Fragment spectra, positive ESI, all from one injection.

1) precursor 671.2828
103.0757 26 C5H11O2+
111.0457 22 C6H7O2+
155.0702 100
173.0807 23
217.1070 20
219.0762 14
301.1616 12
319.1725 33
493.2153 39 C18H37O15+
494.2199 10
Identity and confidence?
Likely formula C30H48O15 ([M+Na]+, ion C30H48NaO15+). Likely class: Carboxylic acids and derivatives. Another ion of the same compound would help confirm this. Retention time: 368 s.

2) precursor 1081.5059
83.0497 6 C5H7O+
111.0444 15 C6H7O2+
127.0755 5 C7H11O2+
129.0547 5 C6H9O3+
155.0703 100
156.0736 8
173.0809 21 C8H13O4+
217.1070 23 C10H17O5+
389.1806 5 C18H29O9+
433.2066 7
Which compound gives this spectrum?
Ion formula probably C50H81O25+. Retention time: 368 s.

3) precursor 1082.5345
83.0497 6 C5H7O+
111.0444 21 C6H7O2+
129.0547 8 C6H9O3+
155.0703 100
156.0736 9
173.0809 36 C8H13O4+
217.1070 28 C10H17O5+
389.1804 8 C18H29O9+
433.2066 7
1065.5103 8 C50H81O24+ (NH3 lost)
Annotation?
Ion formula probably C50H84NO24+. Another ion of the same compound would help confirm this. Retention time: 370 s.

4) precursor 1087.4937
111.0457 1 C6H7O2+
155.0702 3
156.0759 1
173.0832 1 C8H13O4+
217.1100 1 C10H17O5+
671.3005 1
1087.4928 100 precursor
What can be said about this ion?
Ion formula probably C50H80NaO24+. Another ion of the same compound would help confirm this. Retention time: 371 s.

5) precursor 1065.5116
83.0497 8 C5H7O+
101.0601 5 C5H9O2+
111.0443 22 C6H7O2+
129.0547 9 C6H9O3+
155.0701 100
156.0734 8
173.0808 37 C8H13O4+
217.1069 25 C10H17O5+
389.1803 8 C18H29O9+
433.2066 5
What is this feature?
Ion formula probably C50H81O24+. Retention time: 372 s.

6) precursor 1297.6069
83.0497 7 C5H7O+
111.0443 17 C6H7O2+
127.0754 5 C7H11O2+
155.0701 100
156.0734 7
173.0807 22 C8H13O4+
199.0963 3
217.1069 21 C10H17O5+
389.1802 4
433.2064 5
Best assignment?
Ion formula probably C60H97O30+. Retention time: 374 s.

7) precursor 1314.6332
83.0497 7 C5H7O+
111.0443 17 C6H7O2+
127.0754 5 C7H11O2+
129.0547 3
155.0701 100
156.0735 7
173.0808 22 C8H13O4+
217.1069 21 C10H17O5+
389.1803 4 C18H29O9+
433.2066 5
Which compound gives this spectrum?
Likely formula C30H48O15 ([2M+NH4]+, ion C60H100NO30+). Likely class: Carboxylic acids and derivatives. Another ion of the same compound would help confirm this. Retention time: 374 s.

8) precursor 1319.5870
111.0445 2 C6H7O2+
155.0702 13
156.0737 4
157.0754 2
173.0813 2 C8H13O4+
217.1079 2 C10H17O5+
669.7836 2
670.2850 2
671.2881 2
1319.5873 100 precursor
What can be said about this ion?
Likely formula C30H48O15 ([2M+Na]+, ion C60H96NaO30+). Likely class: Carboxylic acids and derivatives. Another ion of the same compound would help confirm this. Retention time: 374 s.

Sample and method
Source: Homo sapiens
MS platform: Q Exactive
Preparation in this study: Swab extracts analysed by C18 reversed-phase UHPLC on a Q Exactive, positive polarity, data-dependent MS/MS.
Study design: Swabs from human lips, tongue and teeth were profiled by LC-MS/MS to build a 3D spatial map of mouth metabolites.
Material: mouth swab
Method: C18 RP-UHPLC, Q Exactive, positive mode
Project: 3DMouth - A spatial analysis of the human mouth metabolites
Keywords: Human, Swab, Mouth, Teeth
